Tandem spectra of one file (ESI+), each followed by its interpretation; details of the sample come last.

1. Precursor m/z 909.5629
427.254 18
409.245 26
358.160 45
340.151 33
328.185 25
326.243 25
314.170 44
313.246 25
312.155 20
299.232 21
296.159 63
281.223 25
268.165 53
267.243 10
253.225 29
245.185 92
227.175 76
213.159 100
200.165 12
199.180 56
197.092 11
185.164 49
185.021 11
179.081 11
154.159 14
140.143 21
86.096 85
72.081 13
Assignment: Low-mass fragments fit 154.159 C10H20N+, 140.143 C9H18N+, 86.096 C5H12N+, 72.081 C4H10N+. Often a marker: 86.096 (leucine or isoleucine immonium); isomers are possible. Retention 18.7 min.

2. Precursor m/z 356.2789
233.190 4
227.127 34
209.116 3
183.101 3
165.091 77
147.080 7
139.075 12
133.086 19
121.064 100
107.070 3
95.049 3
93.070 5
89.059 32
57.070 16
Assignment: Likely CC(C)(C)CC(C)(C)c1ccc(OCCOCCOCCO)cc1 (C20H34O4, [M+NH4]+). Likely class: Benzene and substituted derivatives. Confidence 0.71. Retention 18.8 min.
Chance of each structure for C20H34O4 [M+NH4]+: CC(C)(C)CC(C)(C)c1ccc(OCCOCCOCCO)cc1: 0.71; none of these: 0.29
Assigned peaks: 57.070 C4H9+ (*C(C)(C)C); 93.070 C7H9+; 121.064 C8H9O+; 139.075 C8H11O2+; 147.080 C10H11O+; 165.091 C10H13O2+; 227.127 C12H19O4+ (*c1ccc(OCCOCCOCCO)cc1)

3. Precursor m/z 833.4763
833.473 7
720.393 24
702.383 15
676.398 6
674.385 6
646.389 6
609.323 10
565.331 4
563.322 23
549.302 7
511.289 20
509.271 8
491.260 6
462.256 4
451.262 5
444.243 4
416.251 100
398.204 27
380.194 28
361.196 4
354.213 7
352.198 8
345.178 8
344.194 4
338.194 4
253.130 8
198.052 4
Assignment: Likely formula C43H66N6O9 ([M+Na]+, ion C43H66N6NaO9+). Confidence 0.89. Retention 18.9 min.
Assigned peaks: 198.052 C10H9NNaO2+; 344.194 C17H27N3NaO3+; 345.178 C17H26N2NaO4+; 354.213 C16H28N5O4+; 380.194 C20H27N3NaO3+; 416.251 C21H35N3NaO4+; 702.383 C37H53N5NaO7+; 833.473 precursor

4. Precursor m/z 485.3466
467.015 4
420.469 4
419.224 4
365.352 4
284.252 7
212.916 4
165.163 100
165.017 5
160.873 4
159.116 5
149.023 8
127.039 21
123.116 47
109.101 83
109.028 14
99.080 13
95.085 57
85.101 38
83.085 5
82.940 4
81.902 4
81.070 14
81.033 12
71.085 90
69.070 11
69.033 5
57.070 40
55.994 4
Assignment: Best ion formula, uncertain: C27H49O7+. Retention 19.0 min.
Assigned peaks: 57.070 C4H9+; 69.033 C4H5O+; 69.070 C5H9+; 71.085 C5H11+; 81.033 C5H5O+; 81.070 C6H9+; 83.085 C6H11+; 85.101 C6H13+; 95.085 C7H11+; 99.080 C6H11O+; 109.028 C6H5O2+; 109.101 C8H13+; 123.116 C9H15+; 127.039 C6H7O3+; 149.023 C8H5O3+; 159.116 C12H15+; 165.017 C8H5O4+; 165.163 C12H21+

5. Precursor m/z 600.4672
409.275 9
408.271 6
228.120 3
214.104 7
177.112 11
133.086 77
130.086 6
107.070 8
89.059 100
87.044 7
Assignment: Likely Polidocanol, CCCCCCCCCCCCOCCOCCOCCOCCOCCOCCOCCOCCOCCO or a close isomer (C30H62O10, [M+NH4]+). Confidence 0.83. Retention 19.0 min.
Chance of each structure for C30H62O10 [M+NH4]+: Polidocanol, CCCCCCCCCCCCOCCOCCOCCOCCOCCOCCOCCOCCOCCO: 0.83; none of these: 0.17
Assigned peaks: 87.044 C4H7O2+; 89.059 C4H9O2+; 107.070 C4H11O3+; 133.086 C6H13O3+; 177.112 C8H17O4+

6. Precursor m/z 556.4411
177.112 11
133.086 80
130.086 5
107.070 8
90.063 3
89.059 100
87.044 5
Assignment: Likely Octaethylene glycol monododecyl ether, CCCCCCCCCCCCOCCOCCOCCOCCOCCOCCOCCOCCO or a close isomer (C28H58O9, [M+NH4]+). Likely class: Organooxygen compounds. Confidence 0.71. Retention 19.1 min.
Chance of each structure for C28H58O9 [M+NH4]+: Octaethylene glycol monododecyl ether, CCCCCCCCCCCCOCCOCCOCCOCCOCCOCCOCCOCCO: 0.71; none of these: 0.29
Assigned peaks: 87.044 C4H7O2+; 89.059 C4H9O2+; 107.070 C4H11O3+; 133.086 C6H13O3+; 177.112 C8H17O4+

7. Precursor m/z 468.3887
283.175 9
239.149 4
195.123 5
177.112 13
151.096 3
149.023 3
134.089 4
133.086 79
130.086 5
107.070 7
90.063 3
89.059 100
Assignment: Likely formula C24H50O7 ([M+NH4]+, ion C24H54NO7+). Likely class: Organooxygen compounds. Confidence 0.82. Retention 19.1 min.
Chance of each structure for C24H50O7 [M+NH4]+: Hexaethylene glycol monododecyl ether, CCCCCCCCCCCCOCCOCCOCCOCCOCCOCCO: 0.38; CCCCCCCCCCC(C)OCCOCCOCCOCCOCCOCCO (in silico): 0.05; none of these: 0.57
Assigned peaks: 107.070 C4H11O3+; 195.123 C8H19O5+; 283.175 C12H27O7+

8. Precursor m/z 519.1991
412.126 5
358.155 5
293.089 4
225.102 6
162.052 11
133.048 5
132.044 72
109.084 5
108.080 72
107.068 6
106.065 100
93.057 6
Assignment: Likely formula C29H25F3N4O2 ([M+H]+, ion C29H26F3N4O2+). Likely class: Benzene and substituted derivatives. Confidence 0.86. Retention 19.2 min.
Assigned peaks: 106.065 C7H8N+; 108.080 C7H10N+; 132.044 C8H6NO+; 162.052 C7H7F3N+; 225.102 C14H13N2O+; 358.155 C22H20N3O2+

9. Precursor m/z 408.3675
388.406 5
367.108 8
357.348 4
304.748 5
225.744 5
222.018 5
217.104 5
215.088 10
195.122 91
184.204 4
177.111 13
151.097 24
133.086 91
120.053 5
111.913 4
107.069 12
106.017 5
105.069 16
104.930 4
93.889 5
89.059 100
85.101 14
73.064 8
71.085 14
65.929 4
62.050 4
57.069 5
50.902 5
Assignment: Tentatively 2-[2-[2-(2-tetradecoxyethoxy)ethoxy]ethoxy]ethanol, CCCCCCCCCCCCCCOCCOCCOCCOCCO or a related isomer (C22H46O5, [M+NH4]+). Likely class: Organooxygen compounds. Confidence 0.61. Retention 19.2 min.
Chance of each structure for C22H46O5 [M+NH4]+: 2-[2-[2-(2-tetradecoxyethoxy)ethoxy]ethoxy]ethanol, CCCCCCCCCCCCCCOCCOCCOCCOCCO: 0.61; none of these: 0.39
Assigned peaks: 57.069 C4H9+; 71.085 C5H11+; 73.064 C4H9O+; 85.101 C6H13+; 105.069 C8H9+; 107.069 C4H11O3+; 151.097 C6H15O4+; 195.122 C8H19O5+

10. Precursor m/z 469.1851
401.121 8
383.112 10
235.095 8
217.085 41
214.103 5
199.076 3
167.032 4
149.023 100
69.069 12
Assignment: Best ion formula, uncertain: C26H29O8+. Confidence 0.58. Retention 19.3 min.
Assigned peaks: 69.069 C5H9+; 149.023 C8H5O3+; 217.085 C13H13O3+; 235.095 C13H15O4+; 383.112 C21H19O7+ (loss of C5H10O)

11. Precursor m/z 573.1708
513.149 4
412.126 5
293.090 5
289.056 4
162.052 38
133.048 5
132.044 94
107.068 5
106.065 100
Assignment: [M+H]+ of C29H22F6N4O2; best candidate, uncertain: O=C(Nc1ccc(Cc2ccc(NC(=O)Nc3ccccc3C(F)(F)F)cc2)cc1)Nc1ccccc1C(F)(F)F. Likely class: Benzene and substituted derivatives. Confidence 0.56. Retention 19.5 min.
Chance of each structure for C29H22F6N4O2 [M+H]+: O=C(Nc1ccc(Cc2ccc(NC(=O)Nc3ccccc3C(F)(F)F)cc2)cc1)Nc1ccccc1C(F)(F)F: 0.56; O=C(Nc1ccc(Cc2ccc(NC(=O)Nc3cccc(C(F)(F)F)c3)cc2)cc1)Nc1cccc(C(F)(F)F)c1: 0.11; none of these: 0.33
Assigned peaks: 106.065 C7H8N+; 132.044 C8H6NO+; 162.052 C7H7F3N+; 293.090 C15H12F3N2O+; 412.126 C22H17F3N3O2+

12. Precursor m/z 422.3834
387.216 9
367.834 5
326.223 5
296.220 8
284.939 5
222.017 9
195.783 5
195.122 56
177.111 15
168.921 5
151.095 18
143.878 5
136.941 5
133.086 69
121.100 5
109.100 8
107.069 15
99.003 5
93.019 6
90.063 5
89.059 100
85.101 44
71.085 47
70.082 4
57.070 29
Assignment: Tentatively 2-[2-[2-(2-pentadecoxyethoxy)ethoxy]ethoxy]ethanol, CCCCCCCCCCCCCCCOCCOCCOCCOCCO or a related isomer (C23H48O5, [M+NH4]+). Likely class: Organooxygen compounds. Confidence 0.51. Retention 19.8 min.
Chance of each structure for C23H48O5 [M+NH4]+: 2-[2-[2-(2-pentadecoxyethoxy)ethoxy]ethoxy]ethanol, CCCCCCCCCCCCCCCOCCOCCOCCOCCO: 0.51; none of these: 0.49
Assigned peaks: 57.070 C4H9+; 71.085 C5H11+; 85.101 C6H13+; 107.069 C4H11O3+; 109.100 C8H13+; 151.095 C6H15O4+; 195.122 C8H19O5+

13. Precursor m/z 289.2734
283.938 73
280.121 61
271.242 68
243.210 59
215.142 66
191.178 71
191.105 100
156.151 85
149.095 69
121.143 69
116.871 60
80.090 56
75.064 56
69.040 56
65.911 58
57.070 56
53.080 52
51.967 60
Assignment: Best ion formula, uncertain: C17H37O3+. This scan alone may not settle the call. Retention 19.9 min.

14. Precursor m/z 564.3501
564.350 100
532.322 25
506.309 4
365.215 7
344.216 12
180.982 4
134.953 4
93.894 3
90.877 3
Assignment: Likely formula C29H51NO8 ([M+Na]+, ion C29H51NNaO8+). This scan alone may not settle the call. Confidence 0.88. Retention 19.9 min.
Assigned peaks: 532.322 C28H47NNaO7+ (loss of CH4O); 564.350 precursor

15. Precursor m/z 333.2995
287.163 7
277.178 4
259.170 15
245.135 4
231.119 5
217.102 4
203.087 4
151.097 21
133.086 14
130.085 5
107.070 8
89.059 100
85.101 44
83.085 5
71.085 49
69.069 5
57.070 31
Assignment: Tentatively 2-[2-(2-tridecoxyethoxy)ethoxy]ethanol, CCCCCCCCCCCCCOCCOCCOCCO or a related isomer (C19H40O4, [M+H]+). Likely class: Organooxygen compounds. Confidence 0.62. Retention 20.0 min.
Chance of each structure for C19H40O4 [M+H]+: 2-[2-(2-tridecoxyethoxy)ethoxy]ethanol, CCCCCCCCCCCCCOCCOCCOCCO: 0.62; 2-[2-[2-(11-methyldodecoxy)ethoxy]ethoxy]ethanol, CC(C)CCCCCCCCCCOCCOCCOCCO: 0.04; none of these: 0.34
Assigned peaks: 57.070 C4H9+; 69.069 C5H9+; 71.085 C5H11+; 83.085 C6H11+; 85.101 C6H13+; 107.070 C4H11O3+; 151.097 C6H15O4+

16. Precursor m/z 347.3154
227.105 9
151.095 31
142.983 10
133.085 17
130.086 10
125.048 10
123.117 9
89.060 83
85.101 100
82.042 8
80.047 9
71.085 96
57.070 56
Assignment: Tentatively 2-[2-(2-tetradecoxyethoxy)ethoxy]ethanol, CCCCCCCCCCCCCCOCCOCCOCCO or a related isomer (C20H42O4, [M+H]+). Likely class: Organooxygen compounds. Confidence 0.52. Retention 20.1 min.
Chance of each structure for C20H42O4 [M+H]+: 2-[2-(2-tetradecoxyethoxy)ethoxy]ethanol, CCCCCCCCCCCCCCOCCOCCOCCO: 0.40; none of these: 0.60
Assigned peaks: 57.070 C4H9+; 71.085 C5H11+; 85.101 C6H13+; 123.117 C9H15+

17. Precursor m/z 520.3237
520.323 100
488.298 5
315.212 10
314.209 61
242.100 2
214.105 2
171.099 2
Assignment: Likely formula C27H47NO7 ([M+Na]+, ion C27H47NNaO7+). Confidence 0.73. Retention 20.2 min.
Assigned peaks: 214.105 C8H17NNaO4+; 314.209 C18H29NNaO2+; 488.298 C26H43NNaO6+ (loss of CH4O); 520.323 precursor

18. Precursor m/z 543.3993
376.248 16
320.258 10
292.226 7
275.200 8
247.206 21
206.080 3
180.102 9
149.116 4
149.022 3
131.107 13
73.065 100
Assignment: Low-mass fragments fit 131.107 C7H15O2+, 73.065 C4H9O+. Retention 20.3 min.

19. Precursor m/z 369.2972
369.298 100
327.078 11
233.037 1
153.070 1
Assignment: Composition C20H42NaO4+; not identified further. This ion alone may not settle the call. Retention 20.4 min.

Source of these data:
Mass spectrometer: Q Exactive
Run details: run type: blank
Dataset: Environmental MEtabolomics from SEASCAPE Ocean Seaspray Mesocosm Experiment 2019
